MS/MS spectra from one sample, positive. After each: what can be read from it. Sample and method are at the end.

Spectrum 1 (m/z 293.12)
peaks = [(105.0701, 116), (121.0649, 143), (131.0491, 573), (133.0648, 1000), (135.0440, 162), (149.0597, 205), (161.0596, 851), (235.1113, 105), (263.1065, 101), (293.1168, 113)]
By mass alone: 121.0649 C8H9O+, 105.0701 C8H9+. No formula scored well. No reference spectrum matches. RT = 4.8 min

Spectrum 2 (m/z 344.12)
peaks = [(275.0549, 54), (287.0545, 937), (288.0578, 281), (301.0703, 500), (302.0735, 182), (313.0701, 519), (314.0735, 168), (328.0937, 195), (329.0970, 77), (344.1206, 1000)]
Ion C19H19O6+, likely [M+H]+ of C19H18O6; structure open. The selected precursor is its M+1 isotope peak. Estimated probability 0.84. RT = 5.0 min

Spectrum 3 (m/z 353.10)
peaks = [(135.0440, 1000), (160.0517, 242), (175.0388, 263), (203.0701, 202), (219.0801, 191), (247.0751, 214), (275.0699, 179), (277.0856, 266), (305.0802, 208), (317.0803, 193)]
No formula scored well. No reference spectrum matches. RT = 5.0 min

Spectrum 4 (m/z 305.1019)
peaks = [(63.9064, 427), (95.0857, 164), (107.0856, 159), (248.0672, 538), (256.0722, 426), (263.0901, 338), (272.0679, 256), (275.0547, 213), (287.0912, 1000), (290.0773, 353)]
By mass alone: 107.0856 C8H11+, 95.0857 C7H11+. No formula scored well. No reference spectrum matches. RT = 5.0 min

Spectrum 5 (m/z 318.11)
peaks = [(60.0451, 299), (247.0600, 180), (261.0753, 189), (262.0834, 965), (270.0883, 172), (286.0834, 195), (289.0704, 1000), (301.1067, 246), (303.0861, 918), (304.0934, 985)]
By mass alone: 60.0451 C2H6NO+. No formula scored well. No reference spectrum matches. RT = 5.1 min

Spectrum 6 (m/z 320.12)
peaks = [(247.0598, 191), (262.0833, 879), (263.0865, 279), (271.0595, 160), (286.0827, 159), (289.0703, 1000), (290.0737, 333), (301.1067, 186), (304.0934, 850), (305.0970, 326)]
Ion formula probably C17H19O6+. The selected precursor is its M+1 isotope peak. Estimated probability 0.69. RT = 5.1 min

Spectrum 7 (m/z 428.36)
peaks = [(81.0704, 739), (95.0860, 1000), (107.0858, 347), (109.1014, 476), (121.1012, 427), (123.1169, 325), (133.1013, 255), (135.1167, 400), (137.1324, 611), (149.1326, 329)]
Ion formula probably C29H47O2+. The selected precursor is its M+1 isotope peak. Estimated probability 0.79. RT = 5.3 min

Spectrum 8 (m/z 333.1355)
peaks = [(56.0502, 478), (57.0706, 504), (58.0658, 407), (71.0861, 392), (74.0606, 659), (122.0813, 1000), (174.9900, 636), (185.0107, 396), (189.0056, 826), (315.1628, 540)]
By mass alone: 122.0813 C4H12NO3+, 74.0606 C3H8NO+, 71.0861 C5H11+. No formula scored well. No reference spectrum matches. RT = 5.3 min

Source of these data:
Organism or sample type: Euphorbiaceae
Instrument: Q-Exactive Plus
Preparation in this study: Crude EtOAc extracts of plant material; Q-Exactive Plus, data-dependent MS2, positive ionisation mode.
Method: Q-Exactive Plus, ddMS2, positive mode
Setting: New Caledonia
Extract: ethyl acetate
Material: plant crude extract
Dataset: New Caledonian Euphorbiaceae part1
Tags: euphorbiaceae, new-caledonia
